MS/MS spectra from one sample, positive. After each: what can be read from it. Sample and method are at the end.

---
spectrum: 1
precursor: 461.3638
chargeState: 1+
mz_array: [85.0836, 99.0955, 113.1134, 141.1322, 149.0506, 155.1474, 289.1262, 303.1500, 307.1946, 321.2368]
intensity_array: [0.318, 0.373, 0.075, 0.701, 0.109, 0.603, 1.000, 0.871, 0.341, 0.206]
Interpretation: Ion formula probably C29H49O4+. This scan alone may not settle the call. Much of the strong signal is not assigned to this ion. Eluted at 1021 s.

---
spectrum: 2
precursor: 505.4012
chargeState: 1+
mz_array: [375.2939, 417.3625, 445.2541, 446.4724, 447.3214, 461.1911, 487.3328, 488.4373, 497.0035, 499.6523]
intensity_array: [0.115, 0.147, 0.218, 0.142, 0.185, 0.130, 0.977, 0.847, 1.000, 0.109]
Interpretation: Ion formula probably C30H53N2O4+. This scan alone may not settle the call. Eluted at 1029 s.

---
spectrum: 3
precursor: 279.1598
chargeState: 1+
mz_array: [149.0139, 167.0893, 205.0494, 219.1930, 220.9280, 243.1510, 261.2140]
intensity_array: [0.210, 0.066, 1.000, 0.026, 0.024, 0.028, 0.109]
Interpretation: Composition C16H23O4+; not identified further. This scan alone may not settle the call. Much of the strong signal is not assigned to this ion. Eluted at 1029 s.

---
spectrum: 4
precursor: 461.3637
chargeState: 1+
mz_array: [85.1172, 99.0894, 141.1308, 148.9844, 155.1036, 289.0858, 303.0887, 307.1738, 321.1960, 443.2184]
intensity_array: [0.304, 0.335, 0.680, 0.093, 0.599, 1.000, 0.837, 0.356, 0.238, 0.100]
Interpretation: Ion formula probably C29H49O4+. This scan alone may not settle the call. Much of the strong signal is not assigned to this ion. Eluted at 1033 s.

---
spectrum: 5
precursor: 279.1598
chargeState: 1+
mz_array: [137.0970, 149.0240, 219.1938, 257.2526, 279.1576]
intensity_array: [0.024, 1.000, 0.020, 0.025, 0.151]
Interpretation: Tentatively Dibutyl phthalate, CCCCOC(=O)c1ccccc1C(=O)OCCCC or a related isomer (C16H22O4, [M+H]+). Confidence 0.52. Eluted at 1039 s.
Structure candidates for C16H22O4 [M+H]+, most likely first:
- Dibutyl phthalate, CCCCOC(=O)c1ccccc1C(=O)OCCCC: 52%
- Diisobutyl phthalate, CC(C)COC(=O)c1ccccc1C(=O)OCC(C)C: 6%
- Octyl hydrogen phthalate, CCCCCCCCOC(=O)c1ccccc1C(=O)O: 5%
- something else: 37%

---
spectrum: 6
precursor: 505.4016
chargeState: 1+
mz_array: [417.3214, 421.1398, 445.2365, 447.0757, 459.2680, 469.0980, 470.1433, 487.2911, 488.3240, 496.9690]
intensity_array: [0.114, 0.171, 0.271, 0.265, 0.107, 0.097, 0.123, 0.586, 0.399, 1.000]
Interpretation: Ion formula probably C30H53N2O4+. This scan alone may not settle the call. Eluted at 1050 s.

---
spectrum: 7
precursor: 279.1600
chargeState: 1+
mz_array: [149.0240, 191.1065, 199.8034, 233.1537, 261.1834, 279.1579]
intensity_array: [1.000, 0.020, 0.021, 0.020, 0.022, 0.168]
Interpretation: Tentatively Dibutyl phthalate, CCCCOC(=O)c1ccccc1C(=O)OCCCC or a related isomer (C16H22O4, [M+H]+). Likely class: Benzene and substituted derivatives. Confidence 0.51. Eluted at 1050 s.
Structure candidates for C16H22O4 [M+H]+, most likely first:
- Dibutyl phthalate, CCCCOC(=O)c1ccccc1C(=O)OCCCC: 51%
- Diisobutyl phthalate, CC(C)COC(=O)c1ccccc1C(=O)OCC(C)C: 7%
- MEHP, CCCCC(CC)COC(=O)c1ccccc1C(=O)O: 5%
- something else: 37%

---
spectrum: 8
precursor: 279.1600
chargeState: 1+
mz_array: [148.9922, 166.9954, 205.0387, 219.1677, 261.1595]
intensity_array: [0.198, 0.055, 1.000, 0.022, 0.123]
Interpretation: Composition C16H23O4+; not identified further. This scan alone may not settle the call. Much of the strong signal is not assigned to this ion. Eluted at 1051 s.

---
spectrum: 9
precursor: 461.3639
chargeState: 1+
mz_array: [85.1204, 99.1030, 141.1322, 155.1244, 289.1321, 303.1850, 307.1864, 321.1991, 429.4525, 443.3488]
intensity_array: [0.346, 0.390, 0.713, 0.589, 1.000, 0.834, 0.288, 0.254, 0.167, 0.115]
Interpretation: Composition C29H49O4+; not identified further. This scan alone may not settle the call. Much of the strong signal is not assigned to this ion. Eluted at 1053 s.

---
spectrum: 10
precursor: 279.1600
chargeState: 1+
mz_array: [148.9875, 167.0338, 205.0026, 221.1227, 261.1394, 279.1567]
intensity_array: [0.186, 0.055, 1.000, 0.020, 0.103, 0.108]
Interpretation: Composition C16H23O4+; not identified further. This scan alone may not settle the call. Much of the strong signal is not assigned to this ion. Eluted at 1063 s.

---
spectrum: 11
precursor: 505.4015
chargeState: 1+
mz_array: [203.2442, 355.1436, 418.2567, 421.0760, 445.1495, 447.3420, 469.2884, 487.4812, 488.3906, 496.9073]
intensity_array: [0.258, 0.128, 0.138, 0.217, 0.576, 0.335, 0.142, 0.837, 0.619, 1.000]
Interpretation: Ion formula probably C30H53N2O4+. This scan alone may not settle the call. Much of the strong signal is not assigned to this ion. Eluted at 1064 s.

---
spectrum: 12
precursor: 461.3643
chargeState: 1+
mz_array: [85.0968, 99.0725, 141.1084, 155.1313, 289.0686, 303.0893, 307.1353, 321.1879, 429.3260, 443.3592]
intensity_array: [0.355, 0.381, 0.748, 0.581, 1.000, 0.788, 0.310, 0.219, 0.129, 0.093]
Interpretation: Ion formula probably C29H49O4+. This scan alone may not settle the call. Much of the strong signal is not assigned to this ion. Eluted at 1068 s.

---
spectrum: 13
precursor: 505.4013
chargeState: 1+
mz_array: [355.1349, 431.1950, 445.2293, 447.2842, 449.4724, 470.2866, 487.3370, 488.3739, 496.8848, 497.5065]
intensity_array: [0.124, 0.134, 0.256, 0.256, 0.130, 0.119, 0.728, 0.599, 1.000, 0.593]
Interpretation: Ion formula probably C30H53N2O4+. Eluted at 1073 s.

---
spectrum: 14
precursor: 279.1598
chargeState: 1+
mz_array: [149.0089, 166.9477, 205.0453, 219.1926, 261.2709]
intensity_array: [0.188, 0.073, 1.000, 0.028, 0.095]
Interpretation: Composition C16H23O4+; not identified further. This scan alone may not settle the call. Much of the strong signal is not assigned to this ion. Eluted at 1073 s.

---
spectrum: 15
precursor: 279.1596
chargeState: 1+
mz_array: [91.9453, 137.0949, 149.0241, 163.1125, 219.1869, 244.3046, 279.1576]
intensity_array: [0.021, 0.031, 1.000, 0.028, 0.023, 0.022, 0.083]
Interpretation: Tentatively Dibutyl phthalate, CCCCOC(=O)c1ccccc1C(=O)OCCCC or a related isomer (C16H22O4, [M+H]+). Confidence 0.52. Eluted at 1084 s.
Structure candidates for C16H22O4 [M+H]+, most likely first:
- Dibutyl phthalate, CCCCOC(=O)c1ccccc1C(=O)OCCCC: 52%
- Diisobutyl phthalate, CC(C)COC(=O)c1ccccc1C(=O)OCC(C)C: 6%
- Octyl hydrogen phthalate, CCCCCCCCOC(=O)c1ccccc1C(=O)O: 5%
- something else: 37%

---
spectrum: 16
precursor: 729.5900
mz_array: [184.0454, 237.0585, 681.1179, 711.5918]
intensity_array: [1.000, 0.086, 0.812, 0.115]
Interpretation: Ion formula probably C41H82N2O6P+. This scan alone may not settle the call. Eluted at 1109 s.

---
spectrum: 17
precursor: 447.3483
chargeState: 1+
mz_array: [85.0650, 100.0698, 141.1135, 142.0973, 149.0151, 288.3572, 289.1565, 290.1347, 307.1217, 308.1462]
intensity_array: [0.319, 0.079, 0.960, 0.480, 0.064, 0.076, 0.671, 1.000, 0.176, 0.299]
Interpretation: Ion formula probably C28H47O4+. This scan alone may not settle the call. Much of the strong signal is not assigned to this ion. Eluted at 1116 s.

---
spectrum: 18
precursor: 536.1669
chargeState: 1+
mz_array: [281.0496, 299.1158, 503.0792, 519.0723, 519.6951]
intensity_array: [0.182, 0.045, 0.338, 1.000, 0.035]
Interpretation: Reads as siloxane background ion. This scan alone may not settle the call. Confidence 0.93. Eluted at 1118 s.

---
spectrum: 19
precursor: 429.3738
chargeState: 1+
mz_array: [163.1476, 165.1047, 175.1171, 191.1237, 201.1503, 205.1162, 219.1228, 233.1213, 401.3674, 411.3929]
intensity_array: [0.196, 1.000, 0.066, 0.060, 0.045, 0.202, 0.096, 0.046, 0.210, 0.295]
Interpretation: Composition C29H49O2+; not identified further. This scan alone may not settle the call. Much of the strong signal is not assigned to this ion. Eluted at 1132 s.

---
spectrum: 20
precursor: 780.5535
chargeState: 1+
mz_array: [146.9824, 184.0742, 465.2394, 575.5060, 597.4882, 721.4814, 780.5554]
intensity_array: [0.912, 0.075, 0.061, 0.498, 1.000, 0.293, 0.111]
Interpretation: Likely formula C42H80NO8P ([M+Na]+, ion C42H80NNaO8P+). Likely class: Glycerophospholipids. Confidence 0.83. Eluted at 1132 s.

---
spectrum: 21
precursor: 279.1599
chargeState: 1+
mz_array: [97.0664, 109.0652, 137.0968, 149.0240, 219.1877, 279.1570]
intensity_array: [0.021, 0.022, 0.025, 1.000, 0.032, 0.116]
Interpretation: Tentatively Dibutyl phthalate, CCCCOC(=O)c1ccccc1C(=O)OCCCC or a related isomer (C16H22O4, [M+H]+). Confidence 0.52. Eluted at 1134 s.
Structure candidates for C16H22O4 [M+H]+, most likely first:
- Dibutyl phthalate, CCCCOC(=O)c1ccccc1C(=O)OCCCC: 52%
- Diisobutyl phthalate, CC(C)COC(=O)c1ccccc1C(=O)OCC(C)C: 7%
- Octyl hydrogen phthalate, CCCCCCCCOC(=O)c1ccccc1C(=O)O: 5%
- something else: 36%

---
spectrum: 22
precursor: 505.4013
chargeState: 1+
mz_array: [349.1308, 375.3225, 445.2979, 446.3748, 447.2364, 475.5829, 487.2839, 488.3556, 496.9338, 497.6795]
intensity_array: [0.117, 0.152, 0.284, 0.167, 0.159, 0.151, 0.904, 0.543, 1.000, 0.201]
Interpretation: Ion formula probably C30H53N2O4+. This scan alone may not settle the call. Eluted at 1137 s.

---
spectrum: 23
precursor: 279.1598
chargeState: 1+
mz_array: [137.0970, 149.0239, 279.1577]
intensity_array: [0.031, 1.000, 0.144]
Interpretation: Tentatively Dibutyl phthalate, CCCCOC(=O)c1ccccc1C(=O)OCCCC or a related isomer (C16H22O4, [M+H]+). Confidence 0.52. Eluted at 1142 s.
Structure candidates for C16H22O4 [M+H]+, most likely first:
- Dibutyl phthalate, CCCCOC(=O)c1ccccc1C(=O)OCCCC: 52%
- Diisobutyl phthalate, CC(C)COC(=O)c1ccccc1C(=O)OCC(C)C: 7%
- Octyl hydrogen phthalate, CCCCCCCCOC(=O)c1ccccc1C(=O)O: 5%
- something else: 36%

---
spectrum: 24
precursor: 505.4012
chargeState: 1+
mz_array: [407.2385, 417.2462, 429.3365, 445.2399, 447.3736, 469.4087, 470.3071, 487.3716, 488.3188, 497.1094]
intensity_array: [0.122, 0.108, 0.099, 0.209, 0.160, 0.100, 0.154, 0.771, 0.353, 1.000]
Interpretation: Ion formula probably C30H53N2O4+. This scan alone may not settle the call. Eluted at 1148 s.

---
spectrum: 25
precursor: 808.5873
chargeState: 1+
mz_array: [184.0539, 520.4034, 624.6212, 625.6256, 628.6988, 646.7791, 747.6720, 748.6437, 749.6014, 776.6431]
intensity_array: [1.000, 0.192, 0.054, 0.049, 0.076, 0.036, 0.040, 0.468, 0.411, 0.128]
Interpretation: Ion formula probably C46H83NO8P+. This scan alone may not settle the call. Eluted at 1155 s.

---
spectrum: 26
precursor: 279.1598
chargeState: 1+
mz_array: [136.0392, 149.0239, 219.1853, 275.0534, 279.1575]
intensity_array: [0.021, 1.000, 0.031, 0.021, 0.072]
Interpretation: Likely formula C16H22O4 ([M+H]+, ion C16H23O4+). Confidence 0.84. Eluted at 1156 s.
Structure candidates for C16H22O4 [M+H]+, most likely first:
- Diisobutyl phthalate, CC(C)COC(=O)c1ccccc1C(=O)OCC(C)C: 30%
- Dibutyl phthalate, CCCCOC(=O)c1ccccc1C(=O)OCCCC: 7%
- Octyl hydrogen phthalate, CCCCCCCCOC(=O)c1ccccc1C(=O)O: 7%
- something else: 56%

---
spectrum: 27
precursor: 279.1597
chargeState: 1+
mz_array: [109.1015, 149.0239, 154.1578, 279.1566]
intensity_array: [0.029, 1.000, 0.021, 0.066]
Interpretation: Tentatively Dibutyl phthalate, CCCCOC(=O)c1ccccc1C(=O)OCCCC or a related isomer (C16H22O4, [M+H]+). Confidence 0.52. Eluted at 1166 s.
Structure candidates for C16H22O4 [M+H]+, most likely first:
- Dibutyl phthalate, CCCCOC(=O)c1ccccc1C(=O)OCCCC: 52%
- Diisobutyl phthalate, CC(C)COC(=O)c1ccccc1C(=O)OCC(C)C: 7%
- MEHP, CCCCC(CC)COC(=O)c1ccccc1C(=O)O: 5%
- something else: 36%

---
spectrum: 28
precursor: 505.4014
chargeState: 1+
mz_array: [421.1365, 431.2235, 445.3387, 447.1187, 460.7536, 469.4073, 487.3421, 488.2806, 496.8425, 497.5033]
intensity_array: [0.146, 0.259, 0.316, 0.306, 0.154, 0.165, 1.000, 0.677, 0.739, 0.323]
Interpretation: Ion formula probably C30H53N2O4+. This scan alone may not settle the call. Eluted at 1173 s.

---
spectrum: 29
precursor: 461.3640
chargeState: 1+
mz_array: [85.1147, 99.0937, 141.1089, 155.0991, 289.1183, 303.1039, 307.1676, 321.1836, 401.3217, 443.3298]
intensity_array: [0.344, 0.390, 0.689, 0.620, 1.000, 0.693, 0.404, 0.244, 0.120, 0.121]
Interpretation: Ion formula probably C29H49O4+. This scan alone may not settle the call. Much of the strong signal is not assigned to this ion. Eluted at 1175 s.

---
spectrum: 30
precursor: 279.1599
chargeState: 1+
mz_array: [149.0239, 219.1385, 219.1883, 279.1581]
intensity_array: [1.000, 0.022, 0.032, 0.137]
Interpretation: Likely formula C16H22O4 ([M+H]+, ion C16H23O4+). Confidence 0.87. Eluted at 1177 s.
Structure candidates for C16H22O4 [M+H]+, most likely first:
- Dibutyl phthalate, CCCCOC(=O)c1ccccc1C(=O)OCCCC: 30%
- Octyl hydrogen phthalate, CCCCCCCCOC(=O)c1ccccc1C(=O)O: 6%
- Diisobutyl phthalate, CC(C)COC(=O)c1ccccc1C(=O)OCC(C)C: 5%
- something else: 59%

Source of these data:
Organism: Homo sapiens
Mass spectrometer: LTQ Velos ETD
Run details: clinical group: reference population, no known metabolic disease; method: LC-MS/MS lipidomics, positive mode; material: cerebrospinal fluid
Dataset: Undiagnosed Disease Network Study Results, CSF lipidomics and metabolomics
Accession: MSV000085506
